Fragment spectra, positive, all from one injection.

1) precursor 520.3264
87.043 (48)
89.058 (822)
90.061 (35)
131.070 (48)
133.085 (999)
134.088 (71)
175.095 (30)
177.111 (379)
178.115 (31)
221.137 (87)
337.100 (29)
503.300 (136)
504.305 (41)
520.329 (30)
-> Losses from the precursor: NH3 to 503.300. Low-mass fragments fit 89.058 C4H9O2+. Commonly read as 89.058 (polyethylene glycol unit), though other structures fit. Formula candidates: C27H47NNaO7+ (86% of fragment height). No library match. RT = 3.2 min

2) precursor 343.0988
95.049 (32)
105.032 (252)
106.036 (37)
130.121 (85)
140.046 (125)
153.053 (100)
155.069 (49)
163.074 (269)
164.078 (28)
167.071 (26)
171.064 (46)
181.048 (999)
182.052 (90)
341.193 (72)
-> Losses from the precursor: C6H10O5 to 181.048. Tentatively COc1cc(C(=O)OCC2OC(O)C(O)C(O)C2O)cc(OC)c1O or a related isomer (C15H20O10, [M+H-H2O]+). Estimated probability 0.51. RT = 3.3 min.
Structure candidates for C15H20O10 [M+H-H2O]+, most likely first: COc1cc(C(=O)OCC2OC(O)C(O)C(O)C2O)cc(OC)c1O 0.42 | Benzoic acid + 1O, 2MeO, O-Hex, COc1cc(C(=O)OC2OC(CO)C(O)C(O)C2O)cc(OC)c1O 0.08 | COc1cc(C(=O)OC2C(O)OC(CO)C(O)C2O)cc(OC)c1O 0.03 | COc1cc(C(=O)OC2C(O)C(O)OC(CO)C2O)cc(OC)c1O (in silico) 0.03 | other 0.44

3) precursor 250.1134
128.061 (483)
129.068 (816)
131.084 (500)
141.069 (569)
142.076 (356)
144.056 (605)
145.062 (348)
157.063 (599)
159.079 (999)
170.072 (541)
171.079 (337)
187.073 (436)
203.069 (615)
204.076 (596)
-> The ion is C14H17O4+. The selected precursor is its M+1 isotope peak. Estimated probability 0.90. RT = 3.3 min

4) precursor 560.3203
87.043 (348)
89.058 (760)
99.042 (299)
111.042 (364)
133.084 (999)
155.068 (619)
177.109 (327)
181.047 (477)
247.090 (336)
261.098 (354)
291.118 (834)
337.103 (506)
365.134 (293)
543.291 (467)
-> Losses from the precursor: NH3 to 543.291. Low-mass fragments fit 89.058 C4H9O2+, 87.043 C4H7O2+. Commonly read as 89.058 (polyethylene glycol unit), though other structures fit. Formula candidates: C26H46N3O10+ (97% of fragment height). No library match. RT = 3.2 min

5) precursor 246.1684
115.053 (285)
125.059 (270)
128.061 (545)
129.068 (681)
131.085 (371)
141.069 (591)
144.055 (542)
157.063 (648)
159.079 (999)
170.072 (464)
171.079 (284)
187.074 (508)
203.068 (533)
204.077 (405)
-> Tentative composition C12H24NO4+. A better scan would help confirm this. Much of the strong signal is not assigned to this ion. RT = 3.3 min

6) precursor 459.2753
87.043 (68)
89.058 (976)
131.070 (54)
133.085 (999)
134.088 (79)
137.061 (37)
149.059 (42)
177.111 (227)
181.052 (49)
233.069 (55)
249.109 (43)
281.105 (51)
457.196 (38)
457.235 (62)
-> [M+H]+ of C20H42O11, probably decaethylene glycol, OCCOCCOCCOCCOCCOCCOCCOCCOCCOCCO. Likely class: Organooxygen compounds. Estimated probability 0.87. RT = 3.1 min.
Structure candidates for C20H42O11 [M+H]+, most likely first: decaethylene glycol, OCCOCCOCCOCCOCCOCCOCCOCCOCCOCCO 0.87 | other 0.13

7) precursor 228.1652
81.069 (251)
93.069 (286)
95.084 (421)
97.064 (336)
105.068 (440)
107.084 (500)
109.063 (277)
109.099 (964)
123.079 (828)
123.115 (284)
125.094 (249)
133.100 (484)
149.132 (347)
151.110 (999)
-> Ion C13H23O3+, likely [M+H]+ of C13H22O3; structure open. The selected precursor is its M+1 isotope peak. Estimated probability 0.73. RT = 3.4 min

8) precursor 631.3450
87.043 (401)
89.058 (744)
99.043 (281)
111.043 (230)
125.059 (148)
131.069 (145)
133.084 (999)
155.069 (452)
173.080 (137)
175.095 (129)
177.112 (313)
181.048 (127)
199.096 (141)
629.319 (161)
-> Low-mass fragments fit 89.058 C4H9O2+, 87.043 C4H7O2+. Commonly read as 89.058 (polyethylene glycol unit), though other structures fit. Formula candidates: C35H51O10+ (92% of fragment height). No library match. RT = 3.4 min

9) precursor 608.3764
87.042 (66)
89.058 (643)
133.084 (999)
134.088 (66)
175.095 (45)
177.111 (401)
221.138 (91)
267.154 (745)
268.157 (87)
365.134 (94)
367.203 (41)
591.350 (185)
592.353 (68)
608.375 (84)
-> Losses from the precursor: NH3 to 591.350. Low-mass fragments fit 89.058 C4H9O2+. Commonly read as 89.058 (polyethylene glycol unit), though other structures fit. No formula scored well. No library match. RT = 3.4 min

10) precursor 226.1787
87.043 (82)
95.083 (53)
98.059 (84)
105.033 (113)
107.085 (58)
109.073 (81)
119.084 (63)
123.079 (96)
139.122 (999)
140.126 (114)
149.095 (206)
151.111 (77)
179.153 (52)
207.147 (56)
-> The ion is C13H24NO2+. A better scan would help confirm this. Much of the strong signal is not assigned to this ion. RT = 3.2 min

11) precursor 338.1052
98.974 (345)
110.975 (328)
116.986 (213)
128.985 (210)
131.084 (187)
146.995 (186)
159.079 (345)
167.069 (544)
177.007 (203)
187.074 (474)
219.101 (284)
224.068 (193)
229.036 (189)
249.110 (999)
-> Probably not a sample metabolite as such: calcium adduct ion, CaC12H26O6S+. Estimated probability 0.54. RT = 3.3 min

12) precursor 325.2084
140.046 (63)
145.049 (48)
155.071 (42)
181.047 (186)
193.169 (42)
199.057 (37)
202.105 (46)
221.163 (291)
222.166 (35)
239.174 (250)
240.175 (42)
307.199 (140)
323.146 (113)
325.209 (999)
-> Losses from the precursor: H2O to 307.199. No formula scored well. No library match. RT = 3.3 min

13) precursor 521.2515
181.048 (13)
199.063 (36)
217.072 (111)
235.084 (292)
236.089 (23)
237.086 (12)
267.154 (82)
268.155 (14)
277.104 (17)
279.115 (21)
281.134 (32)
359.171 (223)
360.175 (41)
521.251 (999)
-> Ion C22H42NaO12+, likely [M+Na]+ of C22H42O12; structure open. This ion alone may not settle the call. Estimated probability 0.71. RT = 3.1 min

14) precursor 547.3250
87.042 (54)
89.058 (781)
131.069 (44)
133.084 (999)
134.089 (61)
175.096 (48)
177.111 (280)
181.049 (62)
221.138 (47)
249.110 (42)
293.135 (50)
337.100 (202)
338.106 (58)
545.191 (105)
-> [M+H]+ of C24H50O13, probably dodecaethylene glycol, OCCOCCOCCOCCOCCOCCOCCOCCOCCOCCOCCOCCO. Estimated probability 0.79. RT = 3.3 min.
Structure candidates for C24H50O13 [M+H]+, most likely first: dodecaethylene glycol, OCCOCCOCCOCCOCCOCCOCCOCCOCCOCCOCCOCCO 0.79 | other 0.21

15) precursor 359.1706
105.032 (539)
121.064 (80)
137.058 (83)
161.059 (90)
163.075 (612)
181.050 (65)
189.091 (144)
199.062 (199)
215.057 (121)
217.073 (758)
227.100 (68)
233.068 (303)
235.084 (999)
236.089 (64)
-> Formula candidates: C18H23N4O4+ (92% of fragment height). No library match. RT = 3.1 min

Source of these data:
Organism or sample type: Homo sapiens
Mass spectrometer: maXis
Preparation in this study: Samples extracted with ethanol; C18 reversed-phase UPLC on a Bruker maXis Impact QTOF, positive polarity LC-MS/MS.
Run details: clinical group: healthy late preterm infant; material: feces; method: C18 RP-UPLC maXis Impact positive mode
